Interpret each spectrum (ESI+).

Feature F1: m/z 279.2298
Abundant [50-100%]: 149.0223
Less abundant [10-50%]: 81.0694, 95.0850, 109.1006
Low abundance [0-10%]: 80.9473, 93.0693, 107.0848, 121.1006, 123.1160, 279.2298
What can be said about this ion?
Ion formula probably C18H31O2+. Some main peaks are unassigned, so the spectrum may be mixed. Elutes at 8.4 min. CE 27.

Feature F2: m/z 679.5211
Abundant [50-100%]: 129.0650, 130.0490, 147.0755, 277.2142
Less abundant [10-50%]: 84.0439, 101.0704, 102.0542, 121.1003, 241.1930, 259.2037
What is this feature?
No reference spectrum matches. No confident formula. Fragments with one fitting formula: 147.0755 C5H11N2O3+, 130.0490 C5H8NO3+, 129.0650 C5H9N2O2+, 121.1003 C9H13+, 102.0542 C4H8NO2+, 101.0704 C4H9N2O+, 84.0439 C4H6NO+. Elutes at 8.4 min. CE 27.

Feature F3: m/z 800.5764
Abundant [50-100%]: 184.0721 [C5H15NO4P+]
Low abundance [0-10%]: 86.0959, 185.0754
Identity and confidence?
Ion formula probably C44H83NO9P+. Class: Glycerophospholipids. Elutes at 8.4 min. CE 27.

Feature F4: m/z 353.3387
Abundant [50-100%]: 80.9474, 90.9762, 95.0851 [C7H11+], 109.1007 [C8H13+], 209.1157, 237.1106
Less abundant [10-50%]: 81.0694 [C6H9+], 85.1005 [C6H13+], 97.1005 [C7H13+], 123.1161 [C9H15+]
Best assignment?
Likely formula C23H44O2 ([M+H]+, ion C23H45O2+). Elutes at 8.4 min. CE 27.
Possible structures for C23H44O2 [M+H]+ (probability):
11% tricosane-2,21-dione, CCC(=O)CCCCCCCCCCCCCCCCCCC(C)=O
89% none of these

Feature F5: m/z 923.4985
Abundant [50-100%]: 335.2555 [C21H35O3+], 337.2712 [C21H37O3+]
Less abundant [10-50%]: 184.0723 [C9H12O4+•]
Low abundance [0-10%]: 81.0692 [C6H9+], 93.0691 [C7H9+], 95.0850 [C7H11+], 109.1005 [C8H13+], 121.1003 [C9H13+], 147.1157 [C11H15+], 407.1951
What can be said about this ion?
Likely formula C45H80O15P2 ([M+H]+, ion C45H81O15P2+). Class: Glycerophospholipids. Elutes at 8.4 min. CE 27.
Possible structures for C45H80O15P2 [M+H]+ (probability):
30% CCC=CC=CC=CCCCCCCCCCC(=O)OCC(O)COP(=O)(O)OCC(O)COP(=O)(O)OCC(O)COC(=O)CCCCCCCCC=CC=CCCCCC
70% none of these

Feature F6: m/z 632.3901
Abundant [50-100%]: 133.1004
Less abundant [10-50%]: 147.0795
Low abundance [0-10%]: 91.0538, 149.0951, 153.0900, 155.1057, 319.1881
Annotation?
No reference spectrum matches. Tentative formulas, best first: C32H59NO9P+ (100% of fragment height). Fragments with one fitting formula: 133.1004 C10H13+. Elutes at 8.4 min. CE 27.

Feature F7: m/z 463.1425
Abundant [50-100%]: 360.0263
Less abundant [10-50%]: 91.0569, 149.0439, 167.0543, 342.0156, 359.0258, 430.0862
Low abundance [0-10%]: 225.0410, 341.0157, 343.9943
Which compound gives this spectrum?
Reads as siloxane background ion. Elutes at 8.5 min. CE 27.

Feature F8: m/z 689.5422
Abundant [50-100%]: 129.0650 [C5H9N2O2+], 130.0491 [C5H8NO3+], 147.0754 [C5H11N2O3+]
Less abundant [10-50%]: 84.0439 [C4H6NO+], 101.0705 [C4H9N2O+], 121.1006 [C9H13+], 184.0720 [C9H12O4+•], 243.2086 [C18H27+], 261.2194 [C18H29O+], 279.2303 [C18H31O2+]
Which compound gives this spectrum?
Likely formula C41H72N2O6 ([M+H]+, ion C41H73N2O6+). Class: Carboxylic acids and derivatives. Elutes at 8.5 min. CE 27.
Possible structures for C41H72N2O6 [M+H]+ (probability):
7% CCCCCCCCC=CCCCCCCCC(=O)OC(C)CCCC=CCC=CCCCCCCCC(=O)NC(CCC(N)=O)C(=O)O (in silico)
5% CCCCCC=CCC=CC(CCCCCCC(=O)NC(CCC(N)=O)C(=O)O)OC(=O)CCCCCCCC=CCCCCCCCC (in silico)
88% none of these

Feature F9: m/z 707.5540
Abundant [50-100%]: 129.0650 [C5H9N2O2+], 130.0490 [C5H8NO3+], 147.0754 [C5H11N2O3+]
Less abundant [10-50%]: 84.0439 [C4H6NO+], 101.0703 [C4H9N2O+], 243.2090 [C18H27+], 261.2195 [C18H29O+], 279.2299 [C18H31O2+], 407.2874 [C23H39N2O4+], 639.4532
Identity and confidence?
Ion formula probably C41H75N2O7+. Elutes at 8.5 min. CE 27.

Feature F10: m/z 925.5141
Abundant [50-100%]: 337.2711 [C21H37O3+]
Low abundance [0-10%]: 81.0695, 95.0850 [C7H11+], 109.1006, 227.1988
What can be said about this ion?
[M+H]+ of C45H82O15P2; probably DLCL 36:4, CCCCCC=CC=CCCCCCCCCC(=O)OCC(O)COP(=O)(O)OCC(O)COP(=O)(O)OCC(O)COC(=O)CCCCCCCCC=CC=CCCCCC or a near isomer. Elutes at 8.5 min. CE 27.
Possible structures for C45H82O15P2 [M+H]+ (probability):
40% DLCL 36:4, CCCCCC=CC=CCCCCCCCCC(=O)OCC(O)COP(=O)(O)OCC(O)COP(=O)(O)OCC(O)COC(=O)CCCCCCCCC=CC=CCCCCC
60% none of these

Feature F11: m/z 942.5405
Abundant [50-100%]: 337.2712 [C21H37O3+]
Low abundance [0-10%]: 81.0695, 95.0851
Best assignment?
Ion formula probably C45H86NO15P2+. This ion alone may not settle the call. Elutes at 8.5 min. CE 27.

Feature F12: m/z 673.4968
Abundant [50-100%]: 673.4963 [C39H70NaO7+ precursor]
Less abundant [10-50%]: 337.2325 [C18H34NaO4+]
Low abundance [0-10%]: 89.0591, 129.0649, 130.0491, 147.0756, 184.0719, 337.2711, 339.2479, 393.2583 [C21H38NaO5+]
Best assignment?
Likely formula C39H70O7 ([M+Na]+, ion C39H70NaO7+). Elutes at 8.6 min. CE 27.

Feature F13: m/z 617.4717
Abundant [50-100%]: 617.4703 [C36H66NaO6+ precursor]
Less abundant [10-50%]: 133.1003 [C10H13+], 227.1989 [C14H27O2+], 255.2299 [C16H31O2+], 335.2169 [C18H32NaO4+]
Low abundance [0-10%]: 134.1036, 147.0792 [C10H11O+], 199.1676 [C12H23O2+], 317.2065 [C18H30NaO3+], 337.2329 [C18H34NaO4+]
What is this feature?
Likely formula C36H66O6 ([M+Na]+, ion C36H66NaO6+). This scan alone may not settle the call. Elutes at 8.6 min. CE 27.

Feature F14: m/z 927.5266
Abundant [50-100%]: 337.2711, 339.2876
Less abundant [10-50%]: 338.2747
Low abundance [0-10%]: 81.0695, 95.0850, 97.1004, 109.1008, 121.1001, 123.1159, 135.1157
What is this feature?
[M+H]+ of C45H82O15P2; a weak lead is DLCL 36:4, CCCCCC=CC=CCCCCCCCCC(=O)OCC(O)COP(=O)(O)OCC(O)COP(=O)(O)OCC(O)COC(=O)CCCCCCCCC=CC=CCCCCC or something close to it. The selected precursor is its M+2 isotope peak. Elutes at 8.6 min. CE 27.

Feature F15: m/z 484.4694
Abundant [50-100%]: 484.4693 [C30H62NO3+ precursor]
Less abundant [10-50%]: 228.2307 [C14H30NO+], 255.2301 [C16H31O2+], 256.2617 [C16H34NO+], 283.2612 [C18H35O2+]
Low abundance [0-10%]: 102.0909, 246.2411, 274.2723
Annotation?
Ion formula probably C30H62NO3+. Elutes at 8.6 min. CE 27.

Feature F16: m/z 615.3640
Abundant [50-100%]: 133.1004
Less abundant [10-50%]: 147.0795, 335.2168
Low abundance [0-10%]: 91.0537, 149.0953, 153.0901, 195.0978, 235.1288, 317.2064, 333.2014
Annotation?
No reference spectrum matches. Tentative formulas, best first: C34H51N2O8+ (93% of fragment height). Fragments with one fitting formula: 133.1004 C10H13+, 91.0537 C7H7+. Elutes at 8.6 min. CE 27.

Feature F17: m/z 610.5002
Abundant [50-100%]: 195.1366 [C12H19O2+], 277.2141 [C18H29O2+], 295.2246 [C18H31O3+]
Less abundant [10-50%]: 95.0850 [C7H11+], 149.1315 [C11H17+], 151.1108 [C10H15O+], 155.1056 [C9H15O2+], 173.1160 [C9H17O3+], 213.1471 [C12H21O3+], 275.1988 [C18H27O2+]
Annotation?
Likely formula C36H64O6 ([M+NH4]+, ion C36H68NO6+). Elutes at 8.6 min. CE 27.

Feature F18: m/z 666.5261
Abundant [50-100%]: 337.2712 [C21H37O3+], 531.4009
Less abundant [10-50%]: 81.0694 [C6H9+], 95.0850 [C7H11+], 109.1006 [C8H13+], 149.1315 [C11H17+], 277.2140 [C18H29O2+], 353.2662 [C21H37O4+], 491.3691 [C30H51O5+], 631.4900 [C39H67O6+ (loss of H2O + NH3)]
What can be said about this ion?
Ion formula probably C39H72NO7+. Elutes at 8.6 min. CE 27.

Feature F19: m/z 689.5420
Abundant [50-100%]: 129.0650 [C5H9N2O2+], 130.0490 [C5H8NO3+], 147.0754 [C5H11N2O3+], 261.2193 [C18H29O+]
Less abundant [10-50%]: 84.0440 [C4H6NO+], 101.0704 [C4H9N2O+], 149.1315 [C11H17+], 163.1469 [C12H19+], 243.2090 [C18H27+], 279.2296 [C18H31O2+]
What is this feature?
Likely formula C41H72N2O6 ([M+H]+, ion C41H73N2O6+). Class: Carboxylic acids and derivatives. Elutes at 8.6 min. CE 27.
Possible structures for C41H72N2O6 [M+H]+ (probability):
7% CCCCCCCCC=CCCCCCCCC(=O)OC(C)CCCC=CCC=CCCCCCCCC(=O)NC(CCC(N)=O)C(=O)O (in silico)
5% CCCCCC=CCC=CC(CCCCCCC(=O)NC(CCC(N)=O)C(=O)O)OC(=O)CCCCCCCC=CCCCCCCCC (in silico)
88% none of these

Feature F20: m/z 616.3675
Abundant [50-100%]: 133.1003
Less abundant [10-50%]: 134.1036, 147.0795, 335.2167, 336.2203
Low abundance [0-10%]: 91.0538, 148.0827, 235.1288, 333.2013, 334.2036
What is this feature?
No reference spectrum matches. No confident formula. Fragments with one fitting formula: 133.1003 C10H13+, 91.0538 C7H7+. Elutes at 8.6 min. CE 27.

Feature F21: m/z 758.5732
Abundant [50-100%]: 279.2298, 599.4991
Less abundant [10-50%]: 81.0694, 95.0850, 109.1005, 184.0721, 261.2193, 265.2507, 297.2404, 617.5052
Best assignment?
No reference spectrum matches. Tentative formulas, best first: C42H81NO8P+ (100% of fragment height). Fragments with one fitting formula: 109.1005 C8H13+, 95.0850 C7H11+, 81.0694 C6H9+. Elutes at 8.6 min. CE 27.

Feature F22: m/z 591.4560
Abundant [50-100%]: 335.2167 [C18H32NaO4+], 591.4553 [C34H64NaO6+ precursor]
Low abundance [0-10%]: 235.1285 [C12H20NaO3+], 275.1988, 317.2061 [C18H30NaO3+], 573.4445
Annotation?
Ion formula probably C34H64NaO6+. This scan alone may not settle the call. Elutes at 8.7 min. CE 27.

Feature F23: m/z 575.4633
Abundant [50-100%]: 227.1992 [C14H27O2+], 255.2300 [C16H31O2+], 277.2143 [C18H29O2+], 557.4531 [C36H61O4+ (loss of H2O)]
Less abundant [10-50%]: 81.0693 [C6H9+], 95.0851 [C7H11+], 109.1004 [C8H13+], 125.0951 [C8H13O+], 151.1107 [C10H15O+], 389.3386 [C26H45O2+]
Best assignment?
Ion formula probably C36H63O5+. This scan alone may not settle the call. Elutes at 8.7 min. CE 27.

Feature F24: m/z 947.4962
Abundant [50-100%]: 274.9672, 337.2712
Less abundant [10-50%]: 256.9568 [C3H8NaO8P2+], 611.2311
Low abundance [0-10%]: 95.0851, 148.8343, 148.8437, 349.0041, 439.2190, 593.2216
What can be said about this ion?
[M+Na]+ of C45H82O15P2; a weak lead is CCCCCC=CCC=CCCCCCCCC(=O)OCC(O)COP(=O)(O)OCC(O)COP(=O)(O)OCC(O)COC(=O)CCCCCCCC=CCC=CCCCCC or something close to it. Elutes at 8.7 min. CE 27.
Possible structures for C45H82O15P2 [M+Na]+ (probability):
64% CCCCCC=CCC=CCCCCCCCC(=O)OCC(O)COP(=O)(O)OCC(O)COP(=O)(O)OCC(O)COC(=O)CCCCCCCC=CCC=CCCCCC
36% none of these

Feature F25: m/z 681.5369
Abundant [50-100%]: 129.0650 [C5H9N2O2+], 130.0490 [C5H8NO3+], 147.0754 [C5H11N2O3+], 261.2193 [C18H29O+]
Less abundant [10-50%]: 84.0439 [C4H6NO+], 101.0703 [C4H9N2O+], 243.2090 [C18H27+], 279.2297 [C18H31O2+], 296.2560 [C18H34NO2+], 407.2873 [C23H39N2O4+]
Which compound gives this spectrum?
Ion formula probably C39H73N2O7+. Elutes at 8.7 min. CE 27.

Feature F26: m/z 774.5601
Abundant [50-100%]: 184.0720 [C5H15NO4P+]
Low abundance [0-10%]: 86.0959, 185.0756, 599.4994, 756.5480
What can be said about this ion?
Likely formula C42H80NO9P ([M+H]+, ion C42H81NO9P+). Elutes at 8.7 min. CE 27.

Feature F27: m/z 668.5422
Abundant [50-100%]: 337.2712 [C21H37O3+]
Less abundant [10-50%]: 95.0850 [C7H11+], 261.2195 [C18H29O+], 279.2299 [C18H31O2+], 353.2660 [C21H37O4+], 371.2768 [C21H39O5+], 615.4941 [C39H67O5+ (loss of 2 H2O + NH3)], 633.5043 [C39H69O6+ (loss of H2O + NH3)]
Low abundance [0-10%]: 81.0695 [C6H9+], 109.1006 [C8H13+]
Which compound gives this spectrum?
Ion formula probably C39H74NO7+. Elutes at 8.7 min. CE 27.

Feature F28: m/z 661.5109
Abundant [50-100%]: 129.0651 [C5H9N2O2+], 130.0491 [C5H8NO3+], 147.0754 [C5H11N2O3+]
Less abundant [10-50%]: 84.0440 [C4H6NO+], 235.2040 [C16H27O+], 381.2721 [C21H37N2O4+]
Low abundance [0-10%]: 83.0600 [C4H7N2+], 101.0703 [C4H9N2O+], 217.1932 [C16H25+], 364.2461 [C21H34NO4+]
What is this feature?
Likely formula C39H68N2O6 ([M+H]+, ion C39H69N2O6+). Elutes at 8.7 min. CE 27.
Possible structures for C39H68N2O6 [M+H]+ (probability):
9% CCCCCC=CCC=CCCCCCCCC(=O)OC(C=CCCCCCC)CCCCCCC(=O)NC(CCC(N)=O)C(=O)O (in silico)
6% CCCCCC=CCC=CC(CCCCCCC(=O)NC(CCC(N)=O)C(=O)O)OC(=O)CCCCCCCC=CCCCCCC (in silico)
85% none of these

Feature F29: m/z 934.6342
Abundant [50-100%]: 415.1722 [C23H27O7+], 471.2345 [C27H35O7+], 527.2968 [C31H43O7+]
Less abundant [10-50%]: 563.2238, 581.2343 [C32H37O10+], 583.3590 [C35H51O7+], 619.2861, 637.2964 [C36H45O10+], 675.3485, 731.4107
What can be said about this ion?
[M+NH4]+ of C56H84O10; best candidate, uncertain: CC(C)(C)c1cc(CCC(=O)OCC(CO)(COC(=O)CCc2cc(C(C)(C)C)c(O)c(C(C)(C)C)c2)COC(=O)CCc2cc(C(C)(C)C)c(O)c(C(C)(C)C)c2)cc(C(C)(C)C)c1O. Elutes at 8.7 min. CE 27.
Possible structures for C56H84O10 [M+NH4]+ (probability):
70% CC(C)(C)c1cc(CCC(=O)OCC(CO)(COC(=O)CCc2cc(C(C)(C)C)c(O)c(C(C)(C)C)c2)COC(=O)CCc2cc(C(C)(C)C)c(O)c(C(C)(C)C)c2)cc(C(C)(C)C)c1O
30% none of these

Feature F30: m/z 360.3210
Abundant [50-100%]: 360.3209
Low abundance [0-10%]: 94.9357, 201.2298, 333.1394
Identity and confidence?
The ion is C22H43NNaO+. This ion alone may not settle the call. Elutes at 8.7 min. CE 27.

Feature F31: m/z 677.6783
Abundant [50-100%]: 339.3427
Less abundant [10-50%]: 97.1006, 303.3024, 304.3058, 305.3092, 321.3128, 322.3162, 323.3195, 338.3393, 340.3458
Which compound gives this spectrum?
Ion formula probably C44H87N2O2+. The selected precursor is its M+2 isotope peak. Elutes at 8.7 min. CE 27.

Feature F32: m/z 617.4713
Abundant [50-100%]: 617.4706 [C36H66NaO6+ precursor]
Less abundant [10-50%]: 335.2169 [C18H32NaO4+]
Low abundance [0-10%]: 133.1003 [C10H13+], 134.1035, 148.8410, 148.8505, 199.1677 [C12H23O2+], 227.1989 [C14H27O2+], 255.2299 [C16H31O2+], 317.2069 [C18H30NaO3+]
Annotation?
Likely formula C36H66O6 ([M+Na]+, ion C36H66NaO6+). This ion alone may not settle the call. Elutes at 8.7 min. CE 27.

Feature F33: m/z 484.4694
Abundant [50-100%]: 484.4694 [C30H62NO3+ precursor]
Less abundant [10-50%]: 200.1996 [C12H26NO+], 228.2307 [C14H30NO+], 283.2613 [C18H35O2+], 311.2923 [C20H39O2+]
Low abundance [0-10%]: 102.0908, 218.2100 [C12H28NO2+], 255.2302 [C16H31O2+], 256.2618 [C16H34NO+]
Best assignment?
Ion formula probably C30H62NO3+. This scan alone may not settle the call. Elutes at 8.7 min. CE 27.

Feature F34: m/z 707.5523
Abundant [50-100%]: 129.0651 [C5H9N2O2+], 130.0491 [C5H8NO3+], 147.0755 [C5H11N2O3+], 261.2194 [C18H29O+]
Less abundant [10-50%]: 84.0440 [C4H6NO+], 101.0704 [C4H9N2O+], 243.2091 [C18H27+], 279.2299 [C18H31O2+], 296.2563 [C18H34NO2+], 407.2877 [C23H39N2O4+]
Annotation?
Ion formula probably C41H75N2O7+. Elutes at 8.7 min. CE 27.

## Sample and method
Organism: Helicoverpa armigera
Instrument: Thermo Fusion Tribrid Orbitrap
Medium: artificial diet
Material: whole larvae
Method: positive mode
Treatment: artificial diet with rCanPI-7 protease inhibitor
Time: late response (48 h)
Sample: sample source: Late
Project: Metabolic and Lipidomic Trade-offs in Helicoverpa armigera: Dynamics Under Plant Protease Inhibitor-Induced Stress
